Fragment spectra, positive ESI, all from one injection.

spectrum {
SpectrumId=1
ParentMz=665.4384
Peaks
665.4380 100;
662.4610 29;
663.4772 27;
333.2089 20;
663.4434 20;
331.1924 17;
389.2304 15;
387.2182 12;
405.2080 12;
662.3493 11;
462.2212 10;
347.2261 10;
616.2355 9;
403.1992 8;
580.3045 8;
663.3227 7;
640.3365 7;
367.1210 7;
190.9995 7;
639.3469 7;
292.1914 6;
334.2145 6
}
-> No annotation. Retention 671 s.

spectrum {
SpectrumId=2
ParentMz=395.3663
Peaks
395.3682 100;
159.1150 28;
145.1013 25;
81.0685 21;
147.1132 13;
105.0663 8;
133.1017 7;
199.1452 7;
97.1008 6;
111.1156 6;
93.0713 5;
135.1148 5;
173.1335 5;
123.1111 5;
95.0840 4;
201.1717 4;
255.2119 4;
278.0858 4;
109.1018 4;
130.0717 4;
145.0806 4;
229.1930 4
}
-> Low-mass fragments fit 145.1013 C11H13+, 111.1156 C8H15+, 97.1008 C7H13+. Retention 673 s.

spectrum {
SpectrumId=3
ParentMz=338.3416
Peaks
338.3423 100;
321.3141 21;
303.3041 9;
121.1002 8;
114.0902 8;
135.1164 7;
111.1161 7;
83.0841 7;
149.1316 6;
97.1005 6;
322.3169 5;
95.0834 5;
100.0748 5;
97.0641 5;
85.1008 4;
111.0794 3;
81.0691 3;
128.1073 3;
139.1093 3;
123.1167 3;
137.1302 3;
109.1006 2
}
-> Tentatively the lipid FA 22:1 amide (C22H43NO, [M+H]+). Retention 674 s.
Peak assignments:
- 81.0691 C6H9+
- 85.1008 C6H13+
- 97.0641 C6H9O+
- 97.1005 C7H13+
- 100.0748 C5H10NO+
- 109.1006 C8H13+
- 111.0794 C7H11O+
- 111.1161 C8H15+
- 114.0902 C6H12NO+
- 121.1002 C9H13+
- 123.1167 C9H15+
- 128.1073 C7H14NO+
- 135.1164 C10H15+
- 149.1316 C11H17+
- 303.3041 C22H39+ (H2O + NH3 lost)
- 321.3141 C22H41O+ (NH3 lost)
- 338.3423 C22H44NO+ (precursor)

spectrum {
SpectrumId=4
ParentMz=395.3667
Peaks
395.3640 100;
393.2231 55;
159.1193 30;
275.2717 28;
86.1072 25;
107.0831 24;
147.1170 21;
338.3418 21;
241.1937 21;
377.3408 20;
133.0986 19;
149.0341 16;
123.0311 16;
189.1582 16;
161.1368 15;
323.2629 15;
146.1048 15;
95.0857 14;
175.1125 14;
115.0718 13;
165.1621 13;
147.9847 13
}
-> Tentative composition C29H47+. This scan alone may not settle the call. Much of the strong signal is not assigned to this ion. Retention 674 s.

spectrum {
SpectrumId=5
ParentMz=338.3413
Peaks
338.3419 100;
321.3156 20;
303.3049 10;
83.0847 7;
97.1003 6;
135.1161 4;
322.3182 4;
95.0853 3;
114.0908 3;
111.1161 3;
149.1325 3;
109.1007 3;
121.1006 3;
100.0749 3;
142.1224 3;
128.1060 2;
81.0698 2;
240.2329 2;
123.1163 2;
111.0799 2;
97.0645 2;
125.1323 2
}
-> Tentatively the lipid FA 22:1 amide (C22H43NO, [M+H]+). Retention 675 s.
Peak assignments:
- 81.0698 C6H9+
- 83.0847 C6H11+
- 95.0853 C7H11+
- 97.0645 C6H9O+
- 97.1003 C7H13+
- 100.0749 C5H10NO+
- 109.1007 C8H13+
- 111.0799 C7H11O+
- 111.1161 C8H15+
- 114.0908 C6H12NO+
- 121.1006 C9H13+
- 123.1163 C9H15+
- 125.1323 C9H17+
- 128.1060 C7H14NO+
- 135.1161 C10H15+
- 142.1224 C8H16NO+
- 149.1325 C11H17+
- 303.3049 C22H39+ (H2O + NH3 lost)
- 338.3419 C22H44NO+ (precursor)

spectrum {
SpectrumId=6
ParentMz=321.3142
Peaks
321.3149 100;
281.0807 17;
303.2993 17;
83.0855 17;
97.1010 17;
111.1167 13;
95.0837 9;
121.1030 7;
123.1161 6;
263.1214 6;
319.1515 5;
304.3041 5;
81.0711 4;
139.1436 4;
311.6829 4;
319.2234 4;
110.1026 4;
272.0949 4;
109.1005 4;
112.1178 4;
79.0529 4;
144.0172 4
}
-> Ion formula C22H41O+; adduct and structure open. Retention 677 s.

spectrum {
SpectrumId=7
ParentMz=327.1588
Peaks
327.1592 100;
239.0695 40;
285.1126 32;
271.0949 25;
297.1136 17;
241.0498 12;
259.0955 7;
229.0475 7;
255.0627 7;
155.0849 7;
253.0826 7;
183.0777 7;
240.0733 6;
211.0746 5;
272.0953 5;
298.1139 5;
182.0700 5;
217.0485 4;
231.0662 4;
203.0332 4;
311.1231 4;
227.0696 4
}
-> Ion formula C20H23O4+; adduct and structure open. This scan alone may not settle the call. Retention 677 s.
Peak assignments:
- 155.0849 C12H11+
- 203.0332 C11H7O4+
- 211.0746 C14H11O2+
- 217.0485 C12H9O4+
- 227.0696 C14H11O3+
- 229.0475 C13H9O4+ (C7H14 lost)
- 239.0695 C15H11O3+ (C5H12O lost)
- 255.0627 C15H11O4+ (C5H12 lost)
- 259.0955 C15H15O4+ (C5H8 lost)
- 271.0949 C16H15O4+ (C4H8 lost)
Candidates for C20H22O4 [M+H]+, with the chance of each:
- Dentatin, C=CC(C)(C)c1c2c(c(OC)c3ccc(=O)oc13)C=CC(C)(C)O2 0.22
- C=CCc1cc(OC)c(O)c(-c2cc(CC=C)c(O)c(OC)c2)c1 0.06
- C=CCc1cc(O)c(O)c(-c2cc(CC=C)cc(OC)c2OC)c1 0.06
- Dehydrodieugenol, C=CCc1cc(OC)c(O)c(-c2cc(CC=C)cc(OC)c2O)c1 0.06
- none of these 0.60

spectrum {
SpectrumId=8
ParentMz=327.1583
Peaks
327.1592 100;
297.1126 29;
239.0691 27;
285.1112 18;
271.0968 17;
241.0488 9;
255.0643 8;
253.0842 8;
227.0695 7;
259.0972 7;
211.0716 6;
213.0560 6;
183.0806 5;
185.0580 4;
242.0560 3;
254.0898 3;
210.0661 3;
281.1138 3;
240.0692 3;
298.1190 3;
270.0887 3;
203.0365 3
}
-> Likely formula C20H22O4 ([M+H]+, ion C20H23O4+). Retention 678 s.
Peak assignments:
- 185.0580 C12H9O2+
- 210.0661 C14H10O2+•
- 227.0695 C14H11O3+
- 239.0691 C15H11O3+ (C5H12O lost)
- 241.0488 C14H9O4+ (C6H14 lost)
- 242.0560 C14H10O4+•
- 253.0842 C16H13O3+ (C4H10O lost)
- 255.0643 C15H11O4+ (C5H12 lost)
- 285.1112 C17H17O4+ (C3H6 lost)
- 327.1592 C20H23O4+ (precursor)
Candidates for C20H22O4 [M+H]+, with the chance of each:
- Dentatin, C=CC(C)(C)c1c2c(c(OC)c3ccc(=O)oc13)C=CC(C)(C)O2 0.29
- C=CC(C)(C)c1c(OC)c2c(c3ccc(=O)oc13)OC(C)(C)C=C2 0.17
- none of these 0.54

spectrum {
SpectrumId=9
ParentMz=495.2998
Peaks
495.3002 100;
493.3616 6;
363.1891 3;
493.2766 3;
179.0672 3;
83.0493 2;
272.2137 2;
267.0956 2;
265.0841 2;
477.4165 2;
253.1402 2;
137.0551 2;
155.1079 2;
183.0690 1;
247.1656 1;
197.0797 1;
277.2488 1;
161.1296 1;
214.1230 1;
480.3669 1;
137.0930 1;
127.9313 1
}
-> Ion formula C29H45NaO3P+; adduct and structure open. This ion alone may not settle the call. Retention 681 s.

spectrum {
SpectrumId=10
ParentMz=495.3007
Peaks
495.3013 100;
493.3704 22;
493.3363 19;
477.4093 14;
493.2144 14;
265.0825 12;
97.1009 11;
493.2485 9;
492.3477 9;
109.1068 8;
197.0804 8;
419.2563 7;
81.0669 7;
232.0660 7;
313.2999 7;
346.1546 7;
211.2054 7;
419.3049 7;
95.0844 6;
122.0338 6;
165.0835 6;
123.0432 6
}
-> Low-mass fragments fit 122.0338 C5H4N3O+, 97.1009 C7H13+, 95.0844 C7H11+. Retention 682 s.

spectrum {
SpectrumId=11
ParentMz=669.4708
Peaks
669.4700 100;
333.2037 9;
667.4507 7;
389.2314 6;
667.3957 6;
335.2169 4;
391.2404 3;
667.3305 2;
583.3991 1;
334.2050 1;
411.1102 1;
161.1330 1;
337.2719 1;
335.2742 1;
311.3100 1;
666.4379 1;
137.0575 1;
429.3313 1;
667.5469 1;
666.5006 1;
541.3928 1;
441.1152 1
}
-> Unassigned. Retention 683 s.

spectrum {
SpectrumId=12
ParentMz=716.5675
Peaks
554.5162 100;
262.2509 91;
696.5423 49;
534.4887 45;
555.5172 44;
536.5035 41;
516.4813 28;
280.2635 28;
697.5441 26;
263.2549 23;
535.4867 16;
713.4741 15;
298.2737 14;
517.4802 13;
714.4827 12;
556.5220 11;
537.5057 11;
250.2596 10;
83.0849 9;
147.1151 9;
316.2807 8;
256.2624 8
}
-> Ion formula C40H78NO9+; adduct and structure open. This scan alone may not settle the call. Retention 683 s.

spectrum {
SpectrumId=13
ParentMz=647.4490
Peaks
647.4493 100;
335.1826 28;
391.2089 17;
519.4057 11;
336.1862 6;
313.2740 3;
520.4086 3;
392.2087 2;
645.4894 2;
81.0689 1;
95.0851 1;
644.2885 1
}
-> Likely formula C36H64O8 ([M+Na]+, ion C36H64NaO8+). Retention 686 s.
Peak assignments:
- 81.0689 C6H9+
- 95.0851 C7H11+
- 391.2089 C20H32NaO6+
- 647.4493 C36H64NaO8+ (precursor)

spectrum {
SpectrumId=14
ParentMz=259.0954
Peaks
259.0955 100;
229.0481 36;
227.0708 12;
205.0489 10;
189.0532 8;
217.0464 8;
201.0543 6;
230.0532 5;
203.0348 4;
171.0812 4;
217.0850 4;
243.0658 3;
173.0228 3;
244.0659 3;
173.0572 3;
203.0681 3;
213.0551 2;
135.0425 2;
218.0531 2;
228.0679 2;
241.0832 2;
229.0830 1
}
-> Tentatively Xanthoxyletin, COc1c2c(cc3oc(=O)ccc13)OC(C)(C)C=C2 or a related isomer (C15H14O4, [M+H]+). This scan alone may not settle the call. Retention 689 s.
Peak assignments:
- 135.0425 C8H7O2+
- 189.0532 C11H9O3+ (C4H6O lost)
- 201.0543 C12H9O3+ (C3H6O lost)
- 205.0489 C11H9O4+ (C4H6 lost)
- 217.0850 C13H13O3+ (C2H2O lost)
- 229.0481 C13H9O4+ (C2H6 lost)
- 259.0955 C15H15O4+ (precursor)
Candidates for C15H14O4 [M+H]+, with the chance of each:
- 4-methoxy-8,8-dimethylpyrano[2,3-f]chromen-2-one, COc1cc(=O)oc2c3c(ccc12)OC(C)(C)C=C3 0.13
- Alloxanthoxyletin, COc1cc2oc(=O)ccc2c2c1C=CC(C)(C)O2 0.10
- Xanthoxyletin, COc1c2c(cc3oc(=O)ccc13)OC(C)(C)C=C2 0.09
- 5-Methoxyseselin, COc1cc2c(c3oc(=O)ccc13)C=CC(C)(C)O2 0.08
- 5-methoxy-2,2-dimethylpyrano[3,2-h]chromen-9-one, COc1cc2ccc(=O)oc2c2c1C=CC(C)(C)O2 0.04
- none of these 0.56

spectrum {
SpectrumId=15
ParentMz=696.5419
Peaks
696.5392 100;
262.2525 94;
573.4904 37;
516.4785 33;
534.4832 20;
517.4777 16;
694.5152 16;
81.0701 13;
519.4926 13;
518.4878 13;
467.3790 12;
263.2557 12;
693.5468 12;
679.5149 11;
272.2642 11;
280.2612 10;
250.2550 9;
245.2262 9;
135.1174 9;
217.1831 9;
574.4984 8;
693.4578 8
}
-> Probably HexCer 34:3;O2, C40H73NO8, as [M+H]+. Retention 691 s.
Peak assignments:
- 81.0701 C6H9+
- 245.2262 C18H29+
- 262.2525 C18H32N+
- 280.2612 C18H34NO+
- 517.4777 C31H65O5+
- 519.4926 C38H63+
- 534.4832 C34H64NO3+
- 679.5149 C40H71O8+ (NH3 lost)
- 696.5392 C40H74NO8+ (precursor)

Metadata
Sample origin: Citrus sinensis
Acquired on: maXis 4G
Preparation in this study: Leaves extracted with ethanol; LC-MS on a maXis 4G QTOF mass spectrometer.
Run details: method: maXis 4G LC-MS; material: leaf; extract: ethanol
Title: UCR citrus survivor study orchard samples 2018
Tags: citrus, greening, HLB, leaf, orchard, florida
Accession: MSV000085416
